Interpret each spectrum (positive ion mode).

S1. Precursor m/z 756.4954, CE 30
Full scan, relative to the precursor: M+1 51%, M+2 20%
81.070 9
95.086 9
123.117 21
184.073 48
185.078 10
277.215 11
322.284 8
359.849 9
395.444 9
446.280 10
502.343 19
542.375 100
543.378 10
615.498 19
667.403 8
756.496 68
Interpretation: Small ions: 123.117 C9H15+, 81.070 C6H9+. No confident formula. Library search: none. Retention time: 7.0 min.

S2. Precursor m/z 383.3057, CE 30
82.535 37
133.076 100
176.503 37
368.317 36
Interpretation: Tentative composition C25H39N2O+. A better scan would help confirm this. The spectrum may be mixed. Retention time: 7.0 min.

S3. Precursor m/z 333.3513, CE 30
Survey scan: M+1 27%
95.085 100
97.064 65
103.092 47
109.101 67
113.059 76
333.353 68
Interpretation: Tentative composition C24H45+. Retention time: 7.0 min.

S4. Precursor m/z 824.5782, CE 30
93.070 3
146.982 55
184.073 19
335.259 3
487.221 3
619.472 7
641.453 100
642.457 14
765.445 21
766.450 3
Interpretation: Likely the lipid PC 38:5;O (C46H82NO9P, [M+H]+). A better scan would help confirm this. Estimated probability 0.76. The spectrum may be mixed. Retention time: 7.0 min.
Peak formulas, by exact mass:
  184.073 = C5H15NO4P+
  641.453 = C36H66O7P+

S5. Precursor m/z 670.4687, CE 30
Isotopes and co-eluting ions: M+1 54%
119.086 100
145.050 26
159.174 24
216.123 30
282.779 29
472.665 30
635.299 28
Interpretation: Small ions: 159.174 C10H23O+, 119.086 C9H11+. No confident formula. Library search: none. Retention time: 7.1 min.

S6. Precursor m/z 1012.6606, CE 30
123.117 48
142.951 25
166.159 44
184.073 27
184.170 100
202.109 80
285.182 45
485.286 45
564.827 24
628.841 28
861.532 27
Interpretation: Small ions: 166.159 C11H20N+, 123.117 C9H15+. No confident formula. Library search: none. Retention time: 7.1 min.

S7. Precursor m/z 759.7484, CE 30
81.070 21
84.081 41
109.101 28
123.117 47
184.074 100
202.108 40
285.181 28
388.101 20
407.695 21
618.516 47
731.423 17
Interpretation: Small ions: 123.117 C9H15+, 109.101 C8H13+, 84.081 C5H10N+, 81.070 C6H9+. Commonly read as 84.081 (lysine or pipecolate immonium), though other structures fit. No confident formula. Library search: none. The spectrum may be mixed. Retention time: 7.1 min.

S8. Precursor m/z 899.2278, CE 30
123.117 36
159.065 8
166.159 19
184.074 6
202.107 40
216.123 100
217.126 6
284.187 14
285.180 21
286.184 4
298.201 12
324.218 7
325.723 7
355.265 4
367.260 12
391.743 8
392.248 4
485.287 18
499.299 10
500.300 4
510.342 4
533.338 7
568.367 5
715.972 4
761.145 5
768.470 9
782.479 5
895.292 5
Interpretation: Small ions: 166.159 C11H20N+, 159.065 C7H11O4+, 123.117 C9H15+. No confident formula. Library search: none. The spectrum may be mixed. Retention time: 7.1 min.

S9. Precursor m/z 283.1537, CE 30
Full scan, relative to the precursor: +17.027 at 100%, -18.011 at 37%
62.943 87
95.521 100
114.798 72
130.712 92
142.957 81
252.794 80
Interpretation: Tentative composition C15H23O5+. A better scan would help confirm this. Some main peaks are unassigned, so the spectrum may be mixed. Retention time: 7.3 min.

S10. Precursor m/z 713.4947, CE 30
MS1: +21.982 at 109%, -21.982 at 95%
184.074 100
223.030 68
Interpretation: Tentative composition C39H71NO8P+. What was isolated is the M+1 isotope of that ion. Estimated probability 0.70. Retention time: 7.3 min.

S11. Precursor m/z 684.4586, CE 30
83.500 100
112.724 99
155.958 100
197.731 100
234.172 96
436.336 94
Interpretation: Tentative composition C37H67NO8P+. A better scan would help confirm this. Some main peaks are unassigned, so the spectrum may be mixed. Retention time: 7.3 min.

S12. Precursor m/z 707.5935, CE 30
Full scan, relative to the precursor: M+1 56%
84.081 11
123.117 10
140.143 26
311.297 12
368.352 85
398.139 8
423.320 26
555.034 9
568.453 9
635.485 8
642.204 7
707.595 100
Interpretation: Tentative formulas, best first: C42H79N2O6+ (score 0.64, explains 52%). Under C42H79N2O6+: main product ions: 423.320 C24H43N2O4+, 368.352 C23H46NO2+, 140.143 C9H18N+, 123.117 C9H15+, 84.081 C5H10N+. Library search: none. Retention time: 7.3 min.

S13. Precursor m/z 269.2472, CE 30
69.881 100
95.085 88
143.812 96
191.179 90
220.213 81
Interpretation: Composition C17H33O2+; not identified further. A better scan would help confirm this. Some main peaks are unassigned, so the spectrum may be mixed. The spectrum may be mixed. Retention time: 7.4 min.

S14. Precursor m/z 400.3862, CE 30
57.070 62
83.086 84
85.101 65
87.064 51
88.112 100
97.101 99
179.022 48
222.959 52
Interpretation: C25H51O3+; most likely C25H50O3 as [M+H]+. No structure assigned. What was isolated is the M+1 isotope of that ion. Estimated probability 0.90. The spectrum may be mixed. Retention time: 7.4 min.

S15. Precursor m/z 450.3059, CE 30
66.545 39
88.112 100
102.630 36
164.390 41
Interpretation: Tentative composition C22H44NO8+. This ion alone may not settle the call. Some main peaks are unassigned, so the spectrum may be mixed. The spectrum may be mixed. Retention time: 7.5 min.

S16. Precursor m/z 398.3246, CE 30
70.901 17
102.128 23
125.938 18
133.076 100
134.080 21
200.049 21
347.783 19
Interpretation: Tentative composition C26H41N2O+. What was isolated is the M+1 isotope of that ion. Estimated probability 0.82. The spectrum may be mixed. Retention time: 7.5 min.

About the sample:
Organism or sample type: Caenorhabditis elegans
Instrument: Thermo Orbitrap ID-X Tribrid
Material: whole worms (day 1 adults)
Method: positive mode lipidomics, C18
Medium: NGM plates with OP50, 51 mM NaCl
Genotype: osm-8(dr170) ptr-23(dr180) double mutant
Time: day 1 adult
Sample: sample source: C.Elegans tissue
Title: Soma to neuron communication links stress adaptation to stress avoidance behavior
